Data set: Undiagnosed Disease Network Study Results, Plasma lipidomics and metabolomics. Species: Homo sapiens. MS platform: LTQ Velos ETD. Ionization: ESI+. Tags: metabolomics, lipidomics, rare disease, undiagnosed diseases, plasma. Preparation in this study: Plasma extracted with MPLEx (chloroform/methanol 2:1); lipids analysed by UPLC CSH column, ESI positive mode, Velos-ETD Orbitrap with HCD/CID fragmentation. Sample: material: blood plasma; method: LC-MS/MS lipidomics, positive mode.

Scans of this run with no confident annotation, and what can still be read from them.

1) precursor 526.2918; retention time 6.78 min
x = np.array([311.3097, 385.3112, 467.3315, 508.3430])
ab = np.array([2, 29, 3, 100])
Ion formula probably C27H45NO7P+. This scan alone may not settle the call.

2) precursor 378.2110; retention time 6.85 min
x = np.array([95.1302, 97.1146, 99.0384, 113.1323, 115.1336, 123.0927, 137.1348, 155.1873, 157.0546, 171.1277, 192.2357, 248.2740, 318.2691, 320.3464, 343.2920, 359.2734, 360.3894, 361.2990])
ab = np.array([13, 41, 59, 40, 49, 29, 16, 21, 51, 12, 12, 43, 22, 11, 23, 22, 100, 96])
Fragments with one fitting formula: 113.1323 C8H17+.

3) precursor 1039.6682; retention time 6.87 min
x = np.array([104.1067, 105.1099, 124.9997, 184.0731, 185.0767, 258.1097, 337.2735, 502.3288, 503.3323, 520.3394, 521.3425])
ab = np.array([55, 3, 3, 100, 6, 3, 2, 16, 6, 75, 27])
Ion formula probably C52H101N2O14P2+. Class: Glycerophospholipids. (p = 0.84).
Peak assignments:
104.1067 C5H14NO+
184.0731 C5H15NO4P+

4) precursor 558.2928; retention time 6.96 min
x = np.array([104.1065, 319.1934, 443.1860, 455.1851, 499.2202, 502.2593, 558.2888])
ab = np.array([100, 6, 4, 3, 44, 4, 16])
Ion formula probably C26H50KNO7P+. This ion alone may not settle the call. (p = 0.55).
Peak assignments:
104.1065 C5H14NO+
499.2202 C23H41KO7P+ (loss of C3H9N)
558.2888 precursor

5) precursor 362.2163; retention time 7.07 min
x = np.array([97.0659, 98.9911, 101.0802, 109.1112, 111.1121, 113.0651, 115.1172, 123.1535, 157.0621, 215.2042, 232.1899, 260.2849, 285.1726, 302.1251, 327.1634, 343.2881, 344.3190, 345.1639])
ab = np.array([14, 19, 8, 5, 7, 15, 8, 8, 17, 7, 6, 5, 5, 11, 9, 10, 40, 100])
Composition C17H32NO7+; not identified further. This scan alone may not settle the call.

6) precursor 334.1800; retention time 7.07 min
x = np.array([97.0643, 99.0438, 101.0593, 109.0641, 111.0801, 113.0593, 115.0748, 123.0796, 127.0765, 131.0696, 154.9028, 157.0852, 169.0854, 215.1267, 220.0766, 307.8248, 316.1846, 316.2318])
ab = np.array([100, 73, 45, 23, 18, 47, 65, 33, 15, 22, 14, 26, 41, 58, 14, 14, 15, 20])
Fragments with one fitting formula: 157.0852 C8H13O3+, 131.0696 C6H11O3+, 115.0748 C6H11O2+, 113.0593 C6H9O2+, 111.0801 C7H11O+, 101.0593 C5H9O2+, 99.0438 C5H7O2+, 97.0643 C6H9O+. Formula candidates: C22H24NO2+ (50% of fragment height).

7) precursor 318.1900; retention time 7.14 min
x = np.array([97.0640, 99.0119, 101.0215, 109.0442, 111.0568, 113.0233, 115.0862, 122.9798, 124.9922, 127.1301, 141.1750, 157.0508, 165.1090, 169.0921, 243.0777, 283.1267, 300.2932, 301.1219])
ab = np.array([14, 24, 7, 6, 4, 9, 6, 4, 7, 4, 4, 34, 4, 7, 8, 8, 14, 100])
Composition C15H28NO6+; not identified further. This scan alone may not settle the call. Much of the strong signal is not assigned to this ion.

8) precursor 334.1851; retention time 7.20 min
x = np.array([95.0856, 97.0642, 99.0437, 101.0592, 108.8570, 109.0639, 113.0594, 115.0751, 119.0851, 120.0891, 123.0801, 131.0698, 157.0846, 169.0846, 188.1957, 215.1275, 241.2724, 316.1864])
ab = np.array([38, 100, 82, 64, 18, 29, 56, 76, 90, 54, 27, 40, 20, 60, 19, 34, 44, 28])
Likely formula C15H24O7 ([M+NH4]+, ion C15H28NO7+). This scan alone may not settle the call. (p = 0.75).
Peak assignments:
95.0856 C7H11+
97.0642 C6H9O+
99.0437 C5H7O2+
101.0592 C5H9O2+
109.0639 C7H9O+
113.0594 C6H9O2+
115.0751 C6H11O2+
119.0851 C9H11+
123.0801 C8H11O+
131.0698 C6H11O3+
157.0846 C8H13O3+
169.0846 C9H13O3+
215.1275 C11H19O4+

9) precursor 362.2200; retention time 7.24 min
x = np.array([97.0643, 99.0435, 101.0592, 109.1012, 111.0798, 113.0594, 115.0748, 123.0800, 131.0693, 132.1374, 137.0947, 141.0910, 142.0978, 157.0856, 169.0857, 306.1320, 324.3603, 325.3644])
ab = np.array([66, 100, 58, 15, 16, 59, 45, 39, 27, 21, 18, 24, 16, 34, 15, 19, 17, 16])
Fragments with one fitting formula: 169.0857 C9H13O3+, 157.0856 C8H13O3+, 141.0910 C8H13O2+, 132.1374 C7H18NO+, 123.0800 C8H11O+, 115.0748 C6H11O2+, 113.0594 C6H9O2+, 109.1012 C8H13+, 101.0592 C5H9O2+, 99.0435 C5H7O2+, 97.0643 C6H9O+.

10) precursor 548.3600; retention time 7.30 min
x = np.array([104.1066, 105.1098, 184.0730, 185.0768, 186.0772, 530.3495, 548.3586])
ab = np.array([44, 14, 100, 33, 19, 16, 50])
Tentatively the lipid LPC 20:3 (C28H52NO7P, [M+H]+). The selected precursor is its M+2 isotope peak. (p = 0.64)

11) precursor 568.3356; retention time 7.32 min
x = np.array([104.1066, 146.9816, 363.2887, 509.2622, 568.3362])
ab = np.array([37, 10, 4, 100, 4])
Likely formula C28H52NO7P ([M+Na]+, ion C28H52NNaO7P+). Class: Glycerophospholipids. (p = 0.93).
Peak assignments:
104.1066 C5H14NO+
146.9816 C2H5NaO4P+
509.2622 C25H43NaO7P+ (loss of C3H9N)
568.3362 precursor

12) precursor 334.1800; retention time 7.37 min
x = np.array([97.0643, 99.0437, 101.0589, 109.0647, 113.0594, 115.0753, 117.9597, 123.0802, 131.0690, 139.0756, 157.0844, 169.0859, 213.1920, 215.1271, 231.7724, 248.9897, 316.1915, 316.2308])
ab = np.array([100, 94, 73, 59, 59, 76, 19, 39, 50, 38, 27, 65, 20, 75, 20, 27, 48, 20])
Fragments with one fitting formula: 169.0859 C9H13O3+, 139.0756 C8H11O2+, 123.0802 C8H11O+, 115.0753 C6H11O2+, 113.0594 C6H9O2+, 109.0647 C7H9O+, 99.0437 C5H7O2+, 97.0643 C6H9O+. Formula candidates: C22H24NO2+ (49% of fragment height).

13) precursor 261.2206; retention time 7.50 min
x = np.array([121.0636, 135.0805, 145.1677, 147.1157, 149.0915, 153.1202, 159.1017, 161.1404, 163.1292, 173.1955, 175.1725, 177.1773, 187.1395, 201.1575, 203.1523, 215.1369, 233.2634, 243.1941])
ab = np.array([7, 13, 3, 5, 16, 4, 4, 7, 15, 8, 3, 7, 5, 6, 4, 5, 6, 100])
Composition C18H29O+; not identified further. This scan alone may not settle the call. Much of the strong signal is not assigned to this ion.

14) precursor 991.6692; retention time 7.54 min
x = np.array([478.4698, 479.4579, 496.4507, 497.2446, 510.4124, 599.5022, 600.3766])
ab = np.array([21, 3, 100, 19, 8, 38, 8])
Composition C48H101N2O14P2+; not identified further. This scan alone may not settle the call. (p = 0.96).
Peak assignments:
496.4507 C34H58NO+
510.4124 C30H56NO5+
599.5022 C31H73N2O4P2+
600.3766 C28H60NO8P2+

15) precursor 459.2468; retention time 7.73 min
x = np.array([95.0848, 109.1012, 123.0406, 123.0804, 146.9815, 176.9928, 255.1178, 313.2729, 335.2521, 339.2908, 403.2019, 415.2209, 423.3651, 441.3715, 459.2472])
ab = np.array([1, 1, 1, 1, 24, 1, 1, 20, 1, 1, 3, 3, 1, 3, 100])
[M+Na]+ of C21H41O7P; a weak lead is C=COP(=O)(O)OCC(O)COC(=O)CCCCCCCCCCCCCCC or something close to it. Class: Glycerophospholipids. (p = 0.50).
Peak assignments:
146.9815 C2H5NaO4P+
313.2729 C19H37O3+
415.2209 C19H37NaO6P+ (loss of C2H4O)
459.2472 precursor
Structure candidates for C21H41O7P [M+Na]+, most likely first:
C=COP(=O)(O)OCC(O)COC(=O)CCCCCCCCCCCCCCC: 25%
CCCCCCCCCCCCCCCC(=O)OCC(O)COP1(=O)OCCO1 (in silico): 10%
none of these: 65%
